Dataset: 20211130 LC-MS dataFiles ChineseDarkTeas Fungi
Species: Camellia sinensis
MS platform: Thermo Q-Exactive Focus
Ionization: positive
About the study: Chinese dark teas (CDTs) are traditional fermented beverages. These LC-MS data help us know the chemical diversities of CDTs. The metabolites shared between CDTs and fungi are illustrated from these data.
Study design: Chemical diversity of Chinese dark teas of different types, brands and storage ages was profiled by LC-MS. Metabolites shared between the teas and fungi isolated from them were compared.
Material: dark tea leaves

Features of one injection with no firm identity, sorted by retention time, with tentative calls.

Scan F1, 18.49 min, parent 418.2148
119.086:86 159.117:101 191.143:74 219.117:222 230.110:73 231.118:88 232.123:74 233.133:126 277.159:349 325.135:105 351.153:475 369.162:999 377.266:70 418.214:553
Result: By mass alone: 159.117 C12H15+, 119.086 C9H11+. No confident formula. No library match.

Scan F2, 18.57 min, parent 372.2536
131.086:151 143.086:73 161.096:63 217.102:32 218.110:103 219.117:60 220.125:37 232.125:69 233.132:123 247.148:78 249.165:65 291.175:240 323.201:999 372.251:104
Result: Likely formula C23H30O3 ([M+NH4]+, ion C23H34NO3+). Confidence 0.77.
Annotated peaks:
- 131.086 = C10H11+
- 143.086 = C11H11+
- 161.096 = C11H13O+
- 291.175 = C21H23O+ (C2H11NO2 lost)
- 323.201 = C22H27O2+ (CH7NO lost)
- 372.251 = C23H34NO3+ precursor

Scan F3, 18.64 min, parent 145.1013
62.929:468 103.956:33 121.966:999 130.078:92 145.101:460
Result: Ion formula probably C11H13+. Possibly formed in the source. Some main peaks are unassigned, so the spectrum may be mixed.

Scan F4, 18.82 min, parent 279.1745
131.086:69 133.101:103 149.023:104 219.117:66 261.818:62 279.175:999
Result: The ion is C20H23O+. Possibly formed in the source. Confidence 0.97.
Annotated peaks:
- 131.086 = C10H11+ (C10H12O lost)
- 133.101 = C10H13+ (C10H10O lost)
- 219.117 = C17H15+ (C3H8O lost)
- 279.175 = C20H23O+ precursor

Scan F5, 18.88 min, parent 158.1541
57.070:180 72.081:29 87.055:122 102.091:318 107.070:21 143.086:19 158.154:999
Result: Likely formula C9H19NO ([M+H]+, ion C9H20NO+). Confidence 0.77.
Annotated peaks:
- 57.070 = C4H9+ (C5H11NO lost)
- 72.081 = C4H10N+ (C5H10O lost)
- 102.091 = C5H12NO+ (C4H8 lost)
- 158.154 = C9H20NO+ precursor

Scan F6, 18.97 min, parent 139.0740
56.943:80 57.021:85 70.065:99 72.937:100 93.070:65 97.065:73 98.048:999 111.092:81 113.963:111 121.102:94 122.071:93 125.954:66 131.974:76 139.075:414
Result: By mass alone: 122.071 C6H8N3+, 97.065 C6H9O+, 93.070 C7H9+, 70.065 C4H8N+. No confident formula. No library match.

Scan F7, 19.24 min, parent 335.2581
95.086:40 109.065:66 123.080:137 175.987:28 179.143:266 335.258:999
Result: Ion formula probably C21H35O3+. This scan alone may not settle the call. Confidence 0.79.
Structure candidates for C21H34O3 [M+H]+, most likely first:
- CC(C)C1CCC(C)C2OC(C)(CCCC3=CC(=O)CCC3)OC12: 0.06
- tert-butyl (2,6-ditert-butyl-4-ethylphenyl) carbonate, CCc1cc(C(C)(C)C)c(OC(=O)OC(C)(C)C)c(C(C)(C)C)c1: 0.03
- something else: 0.91
Annotated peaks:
- 95.086 = C7H11+
- 109.065 = C7H9O+
- 123.080 = C8H11O+
- 179.143 = C12H19O+ (C9H16O2 lost)
- 335.258 = C21H35O3+ precursor

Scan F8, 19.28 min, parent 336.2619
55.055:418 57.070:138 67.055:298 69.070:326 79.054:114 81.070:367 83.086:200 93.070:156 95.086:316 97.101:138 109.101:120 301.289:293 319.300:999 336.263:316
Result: Ion formula probably C21H35O3+. What was isolated is the M+1 isotope of that ion. Confidence 0.72.
